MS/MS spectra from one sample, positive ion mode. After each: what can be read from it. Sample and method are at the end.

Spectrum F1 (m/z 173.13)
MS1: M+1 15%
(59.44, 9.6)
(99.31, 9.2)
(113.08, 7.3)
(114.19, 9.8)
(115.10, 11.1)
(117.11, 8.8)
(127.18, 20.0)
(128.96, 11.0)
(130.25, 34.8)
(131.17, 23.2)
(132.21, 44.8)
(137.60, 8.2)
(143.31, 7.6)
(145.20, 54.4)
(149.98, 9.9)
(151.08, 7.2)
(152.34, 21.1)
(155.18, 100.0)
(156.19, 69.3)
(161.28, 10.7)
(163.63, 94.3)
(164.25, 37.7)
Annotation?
Tentative composition C8H17N2O2+. The call may need more than this one scan. Observed at 12.1 min. Collision energy 35.

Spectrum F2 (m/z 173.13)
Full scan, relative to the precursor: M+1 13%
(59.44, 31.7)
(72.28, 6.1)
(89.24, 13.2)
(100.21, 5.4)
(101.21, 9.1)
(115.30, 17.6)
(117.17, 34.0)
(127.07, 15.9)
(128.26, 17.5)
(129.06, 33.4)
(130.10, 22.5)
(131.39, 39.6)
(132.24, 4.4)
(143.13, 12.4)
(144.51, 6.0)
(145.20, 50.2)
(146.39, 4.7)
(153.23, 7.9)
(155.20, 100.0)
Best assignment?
Tentative composition C8H17N2O2+. The call may need more than this one scan. Observed at 12.1 min. Collision energy 35.

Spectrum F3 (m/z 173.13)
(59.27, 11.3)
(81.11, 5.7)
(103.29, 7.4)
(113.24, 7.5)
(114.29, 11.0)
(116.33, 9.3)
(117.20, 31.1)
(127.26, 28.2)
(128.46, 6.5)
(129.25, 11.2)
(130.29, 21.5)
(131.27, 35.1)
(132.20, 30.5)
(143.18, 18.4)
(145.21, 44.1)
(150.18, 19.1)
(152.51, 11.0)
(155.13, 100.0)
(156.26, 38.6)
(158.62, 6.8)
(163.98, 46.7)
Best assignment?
Tentative composition C8H17N2O2+. The call may need more than this one scan. Observed at 11.5 min. Collision energy 35.

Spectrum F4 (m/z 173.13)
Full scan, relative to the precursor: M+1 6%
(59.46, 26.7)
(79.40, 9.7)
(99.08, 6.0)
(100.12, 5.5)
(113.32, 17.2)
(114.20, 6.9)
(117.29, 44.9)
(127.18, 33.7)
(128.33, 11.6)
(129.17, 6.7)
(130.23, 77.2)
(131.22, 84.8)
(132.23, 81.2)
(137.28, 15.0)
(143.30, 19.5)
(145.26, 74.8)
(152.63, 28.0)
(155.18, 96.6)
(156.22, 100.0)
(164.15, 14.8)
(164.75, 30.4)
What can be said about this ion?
Tentative composition C8H17N2O2+. The call may need more than this one scan. Observed at 11.8 min. Collision energy 35.

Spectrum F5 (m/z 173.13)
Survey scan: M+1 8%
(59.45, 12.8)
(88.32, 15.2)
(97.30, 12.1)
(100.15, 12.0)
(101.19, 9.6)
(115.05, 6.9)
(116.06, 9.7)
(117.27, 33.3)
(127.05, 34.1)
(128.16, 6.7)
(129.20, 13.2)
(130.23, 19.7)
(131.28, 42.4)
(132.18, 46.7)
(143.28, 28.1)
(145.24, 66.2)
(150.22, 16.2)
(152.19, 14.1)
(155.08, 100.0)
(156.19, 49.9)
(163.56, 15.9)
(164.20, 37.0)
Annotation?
Tentative composition C8H17N2O2+. The call may need more than this one scan. Observed at 12.0 min. Collision energy 35.

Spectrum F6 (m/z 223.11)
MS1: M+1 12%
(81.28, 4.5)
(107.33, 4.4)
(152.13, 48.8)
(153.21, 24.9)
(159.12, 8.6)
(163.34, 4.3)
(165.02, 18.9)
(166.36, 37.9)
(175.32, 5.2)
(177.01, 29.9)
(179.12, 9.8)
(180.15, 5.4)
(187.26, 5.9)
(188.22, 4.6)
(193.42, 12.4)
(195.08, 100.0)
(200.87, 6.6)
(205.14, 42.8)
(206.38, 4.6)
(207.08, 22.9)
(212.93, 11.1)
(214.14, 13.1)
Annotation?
Tentative composition C11H15N2O3+. The call may need more than this one scan. Observed at 12.1 min. Collision energy 35.

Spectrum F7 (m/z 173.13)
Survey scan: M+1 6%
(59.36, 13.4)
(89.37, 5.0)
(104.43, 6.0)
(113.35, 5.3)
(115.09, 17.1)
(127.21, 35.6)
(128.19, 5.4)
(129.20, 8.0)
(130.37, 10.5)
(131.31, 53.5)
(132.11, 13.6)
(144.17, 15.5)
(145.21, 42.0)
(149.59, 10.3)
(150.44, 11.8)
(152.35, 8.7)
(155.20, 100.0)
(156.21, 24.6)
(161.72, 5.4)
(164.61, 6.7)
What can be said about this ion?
Tentative composition C8H17N2O2+. The call may need more than this one scan. Observed at 12.0 min. Collision energy 35.

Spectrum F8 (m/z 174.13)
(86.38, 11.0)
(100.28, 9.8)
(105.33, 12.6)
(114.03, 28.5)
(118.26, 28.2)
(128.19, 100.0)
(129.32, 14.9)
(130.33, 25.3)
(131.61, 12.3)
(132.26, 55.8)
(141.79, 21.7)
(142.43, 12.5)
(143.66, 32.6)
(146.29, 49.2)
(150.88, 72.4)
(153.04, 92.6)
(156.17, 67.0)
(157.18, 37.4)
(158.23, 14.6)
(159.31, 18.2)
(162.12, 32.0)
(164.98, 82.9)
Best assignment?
Tentative composition C9H20NS+. The call may need more than this one scan. Observed at 12.3 min. Collision energy 35.

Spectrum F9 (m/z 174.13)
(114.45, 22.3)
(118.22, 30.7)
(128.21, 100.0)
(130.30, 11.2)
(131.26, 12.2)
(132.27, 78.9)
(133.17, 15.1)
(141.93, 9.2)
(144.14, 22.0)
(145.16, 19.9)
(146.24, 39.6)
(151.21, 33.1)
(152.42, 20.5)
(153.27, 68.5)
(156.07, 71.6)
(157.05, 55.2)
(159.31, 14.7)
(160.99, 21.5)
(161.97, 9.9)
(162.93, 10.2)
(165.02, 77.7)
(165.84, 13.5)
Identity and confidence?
Tentative composition C9H20NS+. The call may need more than this one scan. Observed at 12.2 min. Collision energy 35.

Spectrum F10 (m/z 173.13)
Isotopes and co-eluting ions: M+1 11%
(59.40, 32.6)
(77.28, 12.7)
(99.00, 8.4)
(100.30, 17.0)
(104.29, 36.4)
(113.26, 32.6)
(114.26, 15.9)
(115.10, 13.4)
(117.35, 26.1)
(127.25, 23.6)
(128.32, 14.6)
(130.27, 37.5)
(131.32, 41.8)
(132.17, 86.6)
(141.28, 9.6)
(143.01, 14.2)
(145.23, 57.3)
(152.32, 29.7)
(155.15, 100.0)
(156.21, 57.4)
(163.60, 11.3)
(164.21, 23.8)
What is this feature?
Tentative composition C8H17N2O2+. The call may need more than this one scan. Observed at 12.3 min. Collision energy 35.

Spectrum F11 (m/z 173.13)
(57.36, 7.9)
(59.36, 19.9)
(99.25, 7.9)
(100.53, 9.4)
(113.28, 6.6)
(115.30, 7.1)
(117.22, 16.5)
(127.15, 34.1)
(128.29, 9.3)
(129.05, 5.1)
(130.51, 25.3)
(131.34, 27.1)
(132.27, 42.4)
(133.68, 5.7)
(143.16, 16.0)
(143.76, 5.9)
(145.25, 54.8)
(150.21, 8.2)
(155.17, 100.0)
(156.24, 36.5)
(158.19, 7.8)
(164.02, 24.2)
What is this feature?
Tentative composition C8H17N2O2+. The call may need more than this one scan. Observed at 11.6 min. Collision energy 35.

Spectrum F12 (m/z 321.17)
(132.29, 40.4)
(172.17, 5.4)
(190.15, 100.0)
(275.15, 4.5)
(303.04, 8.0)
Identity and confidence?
Tentative composition C13H25N2O7+. The call may need more than this one scan. Observed at 11.8 min. Collision energy 35.

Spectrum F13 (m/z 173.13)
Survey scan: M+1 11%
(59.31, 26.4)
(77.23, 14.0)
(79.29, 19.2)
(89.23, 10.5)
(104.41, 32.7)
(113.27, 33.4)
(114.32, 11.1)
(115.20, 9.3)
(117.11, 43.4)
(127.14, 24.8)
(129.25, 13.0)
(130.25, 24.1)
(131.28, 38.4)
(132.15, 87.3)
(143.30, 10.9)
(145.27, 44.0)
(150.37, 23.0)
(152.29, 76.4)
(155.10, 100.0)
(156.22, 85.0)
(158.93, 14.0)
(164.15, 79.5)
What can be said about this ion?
Tentative composition C8H17N2O2+. The call may need more than this one scan. Observed at 12.2 min. Collision energy 35.

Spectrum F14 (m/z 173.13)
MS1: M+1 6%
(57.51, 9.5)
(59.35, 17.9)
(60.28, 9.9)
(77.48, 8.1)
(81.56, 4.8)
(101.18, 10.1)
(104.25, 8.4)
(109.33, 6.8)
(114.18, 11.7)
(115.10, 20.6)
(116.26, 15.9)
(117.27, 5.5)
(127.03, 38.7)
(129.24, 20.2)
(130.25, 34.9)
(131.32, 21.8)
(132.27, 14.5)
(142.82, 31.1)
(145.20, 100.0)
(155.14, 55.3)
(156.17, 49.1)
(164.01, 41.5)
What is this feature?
Tentative composition C8H17N2O2+. The call may need more than this one scan. Observed at 12.0 min. Collision energy 35.

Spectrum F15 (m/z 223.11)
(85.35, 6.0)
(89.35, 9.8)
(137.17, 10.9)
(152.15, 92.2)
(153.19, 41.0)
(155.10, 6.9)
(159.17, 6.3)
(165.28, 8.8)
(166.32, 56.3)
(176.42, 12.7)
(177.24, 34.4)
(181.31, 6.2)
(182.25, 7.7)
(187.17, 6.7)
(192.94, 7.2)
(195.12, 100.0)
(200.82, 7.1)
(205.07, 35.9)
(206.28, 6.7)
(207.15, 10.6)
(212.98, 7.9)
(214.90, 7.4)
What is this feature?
Tentative composition C11H15N2O3+. The call may need more than this one scan. Observed at 12.0 min. Collision energy 35.

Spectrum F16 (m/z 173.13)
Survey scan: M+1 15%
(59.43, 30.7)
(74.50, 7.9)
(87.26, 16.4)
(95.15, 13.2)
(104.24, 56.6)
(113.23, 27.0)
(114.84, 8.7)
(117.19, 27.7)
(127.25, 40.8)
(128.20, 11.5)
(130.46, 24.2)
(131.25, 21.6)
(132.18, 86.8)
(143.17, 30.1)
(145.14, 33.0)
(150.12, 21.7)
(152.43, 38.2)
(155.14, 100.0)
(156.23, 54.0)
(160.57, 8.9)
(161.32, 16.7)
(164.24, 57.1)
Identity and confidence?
Tentative composition C8H17N2O2+. The call may need more than this one scan. Observed at 12.3 min. Collision energy 35.

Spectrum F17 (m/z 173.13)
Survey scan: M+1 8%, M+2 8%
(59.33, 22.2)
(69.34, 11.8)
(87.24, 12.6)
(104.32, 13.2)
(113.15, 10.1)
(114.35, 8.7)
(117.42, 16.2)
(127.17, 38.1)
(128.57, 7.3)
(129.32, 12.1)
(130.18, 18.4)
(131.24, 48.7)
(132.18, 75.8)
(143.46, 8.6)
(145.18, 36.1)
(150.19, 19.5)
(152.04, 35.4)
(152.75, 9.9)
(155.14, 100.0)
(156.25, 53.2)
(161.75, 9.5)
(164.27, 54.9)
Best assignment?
Tentative composition C8H17N2O2+. The call may need more than this one scan. Observed at 12.5 min. Collision energy 35.

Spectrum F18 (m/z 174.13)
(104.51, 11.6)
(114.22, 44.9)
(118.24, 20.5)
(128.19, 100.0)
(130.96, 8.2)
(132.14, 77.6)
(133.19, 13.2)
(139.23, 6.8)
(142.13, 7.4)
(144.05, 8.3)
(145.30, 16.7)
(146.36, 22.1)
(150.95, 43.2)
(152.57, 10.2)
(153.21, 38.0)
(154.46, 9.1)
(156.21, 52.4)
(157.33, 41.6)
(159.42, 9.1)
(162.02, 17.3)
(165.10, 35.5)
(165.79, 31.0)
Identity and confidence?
Tentative composition C9H20NS+. The call may need more than this one scan. Observed at 12.3 min. Collision energy 35.

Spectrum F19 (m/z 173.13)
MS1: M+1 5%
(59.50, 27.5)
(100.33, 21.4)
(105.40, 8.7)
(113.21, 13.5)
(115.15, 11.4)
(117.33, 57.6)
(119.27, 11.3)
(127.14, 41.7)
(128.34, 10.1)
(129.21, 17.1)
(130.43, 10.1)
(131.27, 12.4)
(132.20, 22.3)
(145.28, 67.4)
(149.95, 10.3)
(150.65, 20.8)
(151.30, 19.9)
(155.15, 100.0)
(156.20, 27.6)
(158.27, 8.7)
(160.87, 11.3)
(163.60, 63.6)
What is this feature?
Tentative composition C8H17N2O2+. The call may need more than this one scan. Observed at 12.1 min. Collision energy 35.

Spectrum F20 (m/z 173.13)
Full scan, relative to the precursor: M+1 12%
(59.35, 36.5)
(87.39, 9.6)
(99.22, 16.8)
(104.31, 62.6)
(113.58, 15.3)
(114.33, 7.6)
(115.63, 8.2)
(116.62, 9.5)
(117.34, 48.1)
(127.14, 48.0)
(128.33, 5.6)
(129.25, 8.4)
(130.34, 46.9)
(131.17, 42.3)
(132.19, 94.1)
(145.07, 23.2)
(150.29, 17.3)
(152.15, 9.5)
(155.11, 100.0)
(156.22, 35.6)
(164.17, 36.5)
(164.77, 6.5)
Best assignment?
Tentative composition C8H17N2O2+. The call may need more than this one scan. Observed at 12.4 min. Collision energy 35.

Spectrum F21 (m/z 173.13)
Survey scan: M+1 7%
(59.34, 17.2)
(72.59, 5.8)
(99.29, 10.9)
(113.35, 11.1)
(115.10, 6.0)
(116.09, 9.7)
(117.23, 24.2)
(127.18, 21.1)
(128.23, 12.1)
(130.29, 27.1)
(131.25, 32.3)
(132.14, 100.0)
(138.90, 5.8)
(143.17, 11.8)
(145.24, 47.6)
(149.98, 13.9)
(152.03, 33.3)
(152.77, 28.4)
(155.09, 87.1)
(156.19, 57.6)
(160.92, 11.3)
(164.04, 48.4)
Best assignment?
Tentative composition C8H17N2O2+. The call may need more than this one scan. Observed at 12.2 min. Collision energy 35.

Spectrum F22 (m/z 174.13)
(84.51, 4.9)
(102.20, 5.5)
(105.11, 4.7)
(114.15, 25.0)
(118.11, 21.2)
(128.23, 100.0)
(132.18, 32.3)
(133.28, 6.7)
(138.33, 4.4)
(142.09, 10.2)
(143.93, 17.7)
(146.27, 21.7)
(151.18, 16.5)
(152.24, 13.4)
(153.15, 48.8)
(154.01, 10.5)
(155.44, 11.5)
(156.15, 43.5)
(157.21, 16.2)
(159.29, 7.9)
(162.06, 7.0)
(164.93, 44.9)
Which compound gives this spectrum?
Tentative composition C9H20NS+. The call may need more than this one scan. Observed at 12.4 min. Collision energy 35.
